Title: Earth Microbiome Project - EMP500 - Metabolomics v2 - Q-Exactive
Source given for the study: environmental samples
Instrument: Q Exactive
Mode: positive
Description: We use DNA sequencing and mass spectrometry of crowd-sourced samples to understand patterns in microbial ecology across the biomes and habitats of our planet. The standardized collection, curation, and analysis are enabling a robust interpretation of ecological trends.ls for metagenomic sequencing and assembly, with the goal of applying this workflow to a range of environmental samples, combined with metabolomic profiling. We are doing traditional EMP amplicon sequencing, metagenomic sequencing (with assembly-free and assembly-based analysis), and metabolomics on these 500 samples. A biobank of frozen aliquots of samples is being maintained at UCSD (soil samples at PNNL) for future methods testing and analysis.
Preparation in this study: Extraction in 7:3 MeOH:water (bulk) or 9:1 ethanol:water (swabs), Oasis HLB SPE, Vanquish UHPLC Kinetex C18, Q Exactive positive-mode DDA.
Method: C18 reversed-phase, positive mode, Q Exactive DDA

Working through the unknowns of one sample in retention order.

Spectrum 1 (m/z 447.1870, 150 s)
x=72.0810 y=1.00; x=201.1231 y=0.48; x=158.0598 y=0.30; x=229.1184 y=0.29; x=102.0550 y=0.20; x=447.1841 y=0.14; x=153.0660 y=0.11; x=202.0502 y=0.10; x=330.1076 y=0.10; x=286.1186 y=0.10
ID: Fragments with one fitting formula: 153.0660 C7H9N2O2+, 102.0550 C4H8NO2+, 72.0810 C4H10N+. Formula candidates: C21H27N4O7+, score 0.46.

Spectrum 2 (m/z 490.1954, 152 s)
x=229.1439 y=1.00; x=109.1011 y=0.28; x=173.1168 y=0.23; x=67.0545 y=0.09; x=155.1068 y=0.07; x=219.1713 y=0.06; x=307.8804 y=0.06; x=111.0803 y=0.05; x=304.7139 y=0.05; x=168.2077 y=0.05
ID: Fragments with one fitting formula: 173.1168 C9H17O3+, 155.1068 C9H15O2+, 111.0803 C7H11O+, 109.1011 C8H13+, 67.0545 C5H7+.

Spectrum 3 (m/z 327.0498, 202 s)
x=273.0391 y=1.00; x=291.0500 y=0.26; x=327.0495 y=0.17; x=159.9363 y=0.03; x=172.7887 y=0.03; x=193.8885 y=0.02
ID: Formula candidates: C17H11O7+, score 0.84. Top candidate: [M+H]+ of C17H10O7.

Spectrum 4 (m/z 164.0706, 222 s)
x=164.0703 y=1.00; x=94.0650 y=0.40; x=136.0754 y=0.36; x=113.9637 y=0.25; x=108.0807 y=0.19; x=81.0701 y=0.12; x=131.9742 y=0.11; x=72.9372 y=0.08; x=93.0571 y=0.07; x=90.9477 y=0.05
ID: Tentative composition C9H10NO2+. Confidence 0.90.
Assigned peaks: 81.0701 = C6H9+; 93.0571 = C6H7N+•; 94.0650 = C6H8N+; 108.0807 = C7H10N+; 136.0754 = C8H10NO+; 164.0703 = precursor

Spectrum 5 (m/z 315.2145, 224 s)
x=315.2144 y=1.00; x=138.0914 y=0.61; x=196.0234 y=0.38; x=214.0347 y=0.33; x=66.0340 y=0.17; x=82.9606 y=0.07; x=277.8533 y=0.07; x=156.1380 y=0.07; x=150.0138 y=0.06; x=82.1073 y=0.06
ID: Fragments with one fitting formula: 156.1380 C9H18NO+, 138.0914 C8H12NO+, 66.0340 C4H4N+.

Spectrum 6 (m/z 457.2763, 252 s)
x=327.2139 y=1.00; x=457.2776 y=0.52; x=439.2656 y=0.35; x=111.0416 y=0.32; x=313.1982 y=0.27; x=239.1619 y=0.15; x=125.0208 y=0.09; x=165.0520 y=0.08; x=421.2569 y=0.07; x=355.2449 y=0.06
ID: Mass differences fit H2O to 439.2656. Formula candidates: C22H42NaO8+, score 0.72. Top candidate: [M+Na]+ of C22H42O8. Under C22H42NaO8+: assigned ions: 439.2656 C22H40NaO7+, 355.2449 C18H36NaO5+, 327.2139 C16H32NaO5+, 313.1982 C15H30NaO5+, 239.1619 C12H24NaO3+, 165.0520 C7H10NaO3+, 125.0208 C4H6NaO3+, 111.0416 C4H8NaO2+.

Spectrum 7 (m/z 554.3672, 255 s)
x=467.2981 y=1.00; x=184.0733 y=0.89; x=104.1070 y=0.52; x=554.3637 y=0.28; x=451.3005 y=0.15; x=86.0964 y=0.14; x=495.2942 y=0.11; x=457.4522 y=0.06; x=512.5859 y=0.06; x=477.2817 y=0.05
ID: Mass differences fit C3H9N to 495.2942. Fragments with one fitting formula: 104.1070 C5H14NO+, 86.0964 C5H12N+. Often a marker: 104.1070 (choline); isomers are possible.

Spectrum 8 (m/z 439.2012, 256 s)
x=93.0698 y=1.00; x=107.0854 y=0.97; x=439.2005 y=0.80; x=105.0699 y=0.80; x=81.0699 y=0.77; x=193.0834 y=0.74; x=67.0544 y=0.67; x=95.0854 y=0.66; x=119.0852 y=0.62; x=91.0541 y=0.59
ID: Fragments with one fitting formula: 119.0852 C9H11+, 107.0854 C8H11+, 105.0699 C8H9+, 95.0854 C7H11+, 93.0698 C7H9+, 91.0541 C7H7+, 81.0699 C6H9+, 67.0544 C5H7+. Often a marker: 91.0541 (benzyl or tropylium); isomers are possible.

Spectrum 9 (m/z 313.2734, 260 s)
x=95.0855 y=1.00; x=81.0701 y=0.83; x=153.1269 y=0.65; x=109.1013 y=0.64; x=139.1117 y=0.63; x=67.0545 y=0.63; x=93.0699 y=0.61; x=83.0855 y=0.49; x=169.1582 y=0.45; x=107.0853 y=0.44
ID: Fragments with one fitting formula: 169.1582 C11H21O+, 153.1269 C10H17O+, 139.1117 C9H15O+, 109.1013 C8H13+, 107.0853 C8H11+, 95.0855 C7H11+, 93.0699 C7H9+, 83.0855 C6H11+, 81.0701 C6H9+, 67.0545 C5H7+.

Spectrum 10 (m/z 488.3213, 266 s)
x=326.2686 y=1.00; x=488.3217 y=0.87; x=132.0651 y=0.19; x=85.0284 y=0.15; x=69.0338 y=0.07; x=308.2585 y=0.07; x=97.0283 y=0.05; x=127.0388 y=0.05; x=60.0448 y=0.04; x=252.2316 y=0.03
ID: Tentative composition C25H46NO8+. Confidence 0.57.
Assigned peaks: 60.0448 = C2H6NO+; 69.0338 = C4H5O+; 85.0284 = C4H5O2+; 97.0283 = C5H5O2+; 127.0388 = C6H7O3+; 132.0651 = C5H10NO3+; 308.2585 = C19H34NO2+; 326.2686 = C19H36NO3+; 488.3217 = precursor

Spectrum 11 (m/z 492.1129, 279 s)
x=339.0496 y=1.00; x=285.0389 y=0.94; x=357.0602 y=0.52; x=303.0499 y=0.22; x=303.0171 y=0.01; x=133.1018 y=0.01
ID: Tentatively Succinprotocetraric acid, Cc1cc(O)c(C=O)c2c1C(=O)Oc1c(COC(=O)CCC(=O)O)c(O)c(C(=O)O)c(C)c1O2 (C22H18O12, [M+NH4]+). Class: Depsides and depsidones. Confidence 0.55.
Structure candidates for C22H18O12 [M+NH4]+, most likely first: Succinprotocetraric acid, Cc1cc(O)c(C=O)c2c1C(=O)Oc1c(COC(=O)CCC(=O)O)c(O)c(C(=O)O)c(C)c1O2: 0.55; Cc1cc(O)c(C=O)c2c1C(=O)Oc1c(COCOC=CC(=O)O)c(O)c(C(=O)O)c(C)c1O2: 0.12; none of these: 0.33
Assigned peaks: 285.0389 = C15H9O6+; 303.0499 = C15H11O7+; 339.0496 = C18H11O7+; 357.0602 = C18H13O8+

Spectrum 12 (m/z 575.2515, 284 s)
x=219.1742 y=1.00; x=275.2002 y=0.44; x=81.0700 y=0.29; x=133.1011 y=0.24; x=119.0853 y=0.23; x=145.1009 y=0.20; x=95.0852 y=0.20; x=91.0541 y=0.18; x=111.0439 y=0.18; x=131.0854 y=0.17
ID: Formula candidates: C27H43O11S+, score 0.70. Top candidate: [M+H]+ of C27H42O11S. Under C27H43O11S+: fragment formulas: 275.2002 C18H27O2+, 219.1742 C15H23O+, 131.0854 C10H11+, 119.0853 C9H11+, 111.0439 C6H7O2+, 95.0852 C7H11+, 91.0541 C7H7+, 81.0700 C6H9+.

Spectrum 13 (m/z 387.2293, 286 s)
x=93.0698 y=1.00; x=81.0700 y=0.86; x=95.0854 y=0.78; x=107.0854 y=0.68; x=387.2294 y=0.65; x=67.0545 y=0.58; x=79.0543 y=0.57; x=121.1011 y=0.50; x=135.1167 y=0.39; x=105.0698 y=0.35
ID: Tentative composition C25H32NaO2+. This ion alone may not settle the call. Confidence 0.75.
Assigned peaks: 67.0545 = C5H7+; 79.0543 = C6H7+; 81.0700 = C6H9+; 93.0698 = C7H9+; 95.0854 = C7H11+; 105.0698 = C8H9+; 107.0854 = C8H11+; 387.2294 = precursor

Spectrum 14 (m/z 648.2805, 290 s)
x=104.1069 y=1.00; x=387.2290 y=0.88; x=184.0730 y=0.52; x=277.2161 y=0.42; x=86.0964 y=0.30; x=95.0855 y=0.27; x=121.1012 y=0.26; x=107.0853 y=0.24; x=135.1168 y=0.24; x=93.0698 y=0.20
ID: Fragments with one fitting formula: 107.0853 C8H11+, 104.1069 C5H14NO+, 95.0855 C7H11+, 93.0698 C7H9+, 86.0964 C5H12N+. Often a marker: 104.1069 (choline); isomers are possible. Formula candidates: C31H47NNaO10S+, score 0.22.

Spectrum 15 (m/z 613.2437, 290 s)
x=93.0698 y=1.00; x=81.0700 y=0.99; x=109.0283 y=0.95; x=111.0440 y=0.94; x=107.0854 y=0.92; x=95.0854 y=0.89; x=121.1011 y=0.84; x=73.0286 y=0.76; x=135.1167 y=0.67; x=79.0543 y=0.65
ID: Fragments with one fitting formula: 111.0440 C6H7O2+, 109.0283 C6H5O2+, 107.0854 C8H11+, 95.0854 C7H11+, 93.0698 C7H9+, 81.0700 C6H9+, 79.0543 C6H7+, 73.0286 C3H5O2+. Formula candidates: C24H41N2O16+, score 0.46; C36H37O9+, score 0.46.

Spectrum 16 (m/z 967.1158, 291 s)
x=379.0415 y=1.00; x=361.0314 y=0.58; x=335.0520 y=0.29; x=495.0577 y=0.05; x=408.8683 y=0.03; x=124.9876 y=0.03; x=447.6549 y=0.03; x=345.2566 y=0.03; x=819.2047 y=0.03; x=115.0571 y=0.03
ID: [2M+Na]+ of C22H16O12, probably Fumarprotocetraric Acid, Cc1cc(O)c(C=O)c2c1C(=O)Oc1c(COC(=O)C=CC(=O)O)c(O)c(C(=O)O)c(C)c1O2. Class: Depsides and depsidones. This ion alone may not settle the call. Confidence 0.81.
Assigned peaks: 335.0520 = C17H12NaO6+; 361.0314 = C18H10NaO7+; 379.0415 = C18H12NaO8+

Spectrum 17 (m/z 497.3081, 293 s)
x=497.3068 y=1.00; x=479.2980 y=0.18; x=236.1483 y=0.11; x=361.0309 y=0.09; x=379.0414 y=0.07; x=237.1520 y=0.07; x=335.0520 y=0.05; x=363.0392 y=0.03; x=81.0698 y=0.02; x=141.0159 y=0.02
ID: Mass differences fit H2O to 479.2980. Fragments with one fitting formula: 81.0698 C6H9+.

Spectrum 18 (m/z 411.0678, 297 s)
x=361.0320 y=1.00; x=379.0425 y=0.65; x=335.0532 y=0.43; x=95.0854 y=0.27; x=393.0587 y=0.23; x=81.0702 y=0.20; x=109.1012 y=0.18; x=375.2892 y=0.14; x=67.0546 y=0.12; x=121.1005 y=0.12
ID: Tentatively 9'-methylprotocetraric acid, COCc1c(O)c(C(=O)O)c(C)c2c1OC(=O)c1c(C)cc(O)c(C=O)c1O2 or a related isomer (C19H16O9, [M+Na]+). This ion alone may not settle the call. Confidence 0.62.
Assigned peaks: 67.0546 = C5H7+; 81.0702 = C6H9+; 95.0854 = C7H11+; 335.0532 = C17H12NaO6+; 379.0425 = C18H12NaO8+; 393.0587 = C19H14NaO8+

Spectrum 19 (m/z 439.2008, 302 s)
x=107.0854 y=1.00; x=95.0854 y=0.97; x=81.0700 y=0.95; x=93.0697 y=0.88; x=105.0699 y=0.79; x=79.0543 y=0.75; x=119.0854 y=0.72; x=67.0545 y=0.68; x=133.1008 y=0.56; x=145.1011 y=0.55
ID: Fragments with one fitting formula: 119.0854 C9H11+, 107.0854 C8H11+, 105.0699 C8H9+, 95.0854 C7H11+, 93.0697 C7H9+, 81.0700 C6H9+, 79.0543 C6H7+, 67.0545 C5H7+. Formula candidates: C20H31N4O5S+, score 0.34; C28H27N2O3+, score 0.14.

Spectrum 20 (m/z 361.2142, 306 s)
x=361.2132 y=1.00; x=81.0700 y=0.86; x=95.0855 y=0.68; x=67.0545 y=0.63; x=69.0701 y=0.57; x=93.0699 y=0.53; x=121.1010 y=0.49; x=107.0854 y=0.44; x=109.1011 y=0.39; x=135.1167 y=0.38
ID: Fragments with one fitting formula: 109.1011 C8H13+, 107.0854 C8H11+, 95.0855 C7H11+, 93.0699 C7H9+, 81.0700 C6H9+, 69.0701 C5H9+, 67.0545 C5H7+.

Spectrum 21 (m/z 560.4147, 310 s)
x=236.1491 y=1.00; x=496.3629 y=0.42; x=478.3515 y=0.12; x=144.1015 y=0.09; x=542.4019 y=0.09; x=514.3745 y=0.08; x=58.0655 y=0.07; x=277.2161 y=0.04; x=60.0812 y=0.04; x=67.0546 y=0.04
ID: Tentative composition C30H58NO8+. The call may need more than this one scan. Confidence 0.55.
Assigned peaks: 236.1491 = C10H22NO5+; 478.3515 = C28H48NO5+; 496.3629 = C28H50NO6+; 514.3745 = C28H52NO7+

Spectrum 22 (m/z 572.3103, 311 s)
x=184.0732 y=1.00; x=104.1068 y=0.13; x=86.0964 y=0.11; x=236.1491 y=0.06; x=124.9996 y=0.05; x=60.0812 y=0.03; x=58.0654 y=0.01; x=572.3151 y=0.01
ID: Fragments with one fitting formula: 104.1068 C5H14NO+, 86.0964 C5H12N+.

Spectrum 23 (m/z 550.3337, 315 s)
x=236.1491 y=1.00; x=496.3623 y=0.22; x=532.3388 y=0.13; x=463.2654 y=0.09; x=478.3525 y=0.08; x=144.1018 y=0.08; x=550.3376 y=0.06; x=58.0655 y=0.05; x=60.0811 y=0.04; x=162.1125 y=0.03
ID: A weak lead: LDGTS 18:3;O2, C28H49NO8, [M+Na]+. This ion alone may not settle the call. Confidence 0.64.
Assigned peaks: 58.0655 = C3H8N+; 60.0811 = C3H10N+; 144.1018 = C7H14NO2+; 236.1491 = C10H22NO5+; 463.2654 = C24H40NaO7+; 550.3376 = precursor

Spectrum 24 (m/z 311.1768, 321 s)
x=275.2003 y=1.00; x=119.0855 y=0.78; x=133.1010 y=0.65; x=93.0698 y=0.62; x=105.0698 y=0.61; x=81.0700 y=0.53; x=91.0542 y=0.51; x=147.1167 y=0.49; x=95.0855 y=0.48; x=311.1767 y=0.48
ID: Tentative composition C18H28ClO2+. Confidence 0.50.
Assigned peaks: 81.0700 = C6H9+; 91.0542 = C7H7+; 93.0698 = C7H9+; 95.0855 = C7H11+; 105.0698 = C8H9+; 119.0855 = C9H11+; 275.2003 = C18H27O2+; 311.1767 = precursor

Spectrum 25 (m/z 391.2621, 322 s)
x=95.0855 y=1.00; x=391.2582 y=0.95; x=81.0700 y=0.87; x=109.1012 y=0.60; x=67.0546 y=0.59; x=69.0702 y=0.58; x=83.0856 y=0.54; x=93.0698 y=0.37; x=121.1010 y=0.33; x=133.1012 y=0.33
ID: Tentative composition C25H36NaO2+. This ion alone may not settle the call. Confidence 0.69.
Assigned peaks: 67.0546 = C5H7+; 69.0702 = C5H9+; 81.0700 = C6H9+; 83.0856 = C6H11+; 93.0698 = C7H9+; 95.0855 = C7H11+; 109.1012 = C8H13+; 391.2582 = precursor

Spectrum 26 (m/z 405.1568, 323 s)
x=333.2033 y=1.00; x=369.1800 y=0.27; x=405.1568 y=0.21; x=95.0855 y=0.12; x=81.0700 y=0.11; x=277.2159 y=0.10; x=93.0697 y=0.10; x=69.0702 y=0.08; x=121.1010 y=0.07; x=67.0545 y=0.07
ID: Mass differences fit HCl to 369.1800. Fragments with one fitting formula: 95.0855 C7H11+, 93.0697 C7H9+, 81.0700 C6H9+, 69.0702 C5H9+, 67.0545 C5H7+.

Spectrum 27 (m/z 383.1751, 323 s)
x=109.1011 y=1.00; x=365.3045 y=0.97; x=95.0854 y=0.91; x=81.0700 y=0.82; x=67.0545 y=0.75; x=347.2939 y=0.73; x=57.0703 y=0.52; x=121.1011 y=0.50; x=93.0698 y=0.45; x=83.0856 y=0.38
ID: Fragments with one fitting formula: 109.1011 C8H13+, 95.0854 C7H11+, 93.0698 C7H9+, 83.0856 C6H11+, 81.0700 C6H9+, 67.0545 C5H7+, 57.0703 C4H9+.

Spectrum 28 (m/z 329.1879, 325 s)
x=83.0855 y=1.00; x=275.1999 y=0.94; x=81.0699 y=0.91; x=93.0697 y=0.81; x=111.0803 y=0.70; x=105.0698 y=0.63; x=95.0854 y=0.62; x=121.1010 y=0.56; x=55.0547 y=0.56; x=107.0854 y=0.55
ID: Tentative composition C22H26NaO+. This ion alone may not settle the call. Confidence 0.77.
Assigned peaks: 55.0547 = C4H7+; 81.0699 = C6H9+; 83.0855 = C6H11+; 93.0697 = C7H9+; 95.0854 = C7H11+; 105.0698 = C8H9+; 107.0854 = C8H11+; 111.0803 = C7H11O+

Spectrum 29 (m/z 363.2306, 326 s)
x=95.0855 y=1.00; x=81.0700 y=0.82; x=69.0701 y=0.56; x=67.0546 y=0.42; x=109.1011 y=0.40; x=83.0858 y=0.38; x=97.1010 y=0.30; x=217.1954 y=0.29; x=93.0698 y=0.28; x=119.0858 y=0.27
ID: Fragments with one fitting formula: 119.0858 C9H11+, 109.1011 C8H13+, 97.1010 C7H13+, 95.0855 C7H11+, 93.0698 C7H9+, 83.0858 C6H11+, 81.0700 C6H9+, 69.0701 C5H9+, 67.0546 C5H7+. Formula candidates: C25H31O2+, score 0.44.

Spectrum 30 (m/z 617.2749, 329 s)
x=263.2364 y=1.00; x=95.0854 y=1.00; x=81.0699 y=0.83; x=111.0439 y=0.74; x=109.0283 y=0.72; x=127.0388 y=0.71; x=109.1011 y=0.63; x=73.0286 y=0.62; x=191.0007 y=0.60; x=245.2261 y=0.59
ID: Fragments with one fitting formula: 127.0388 C6H7O3+, 111.0439 C6H7O2+, 109.1011 C8H13+, 109.0283 C6H5O2+, 95.0854 C7H11+, 81.0699 C6H9+, 73.0286 C3H5O2+.
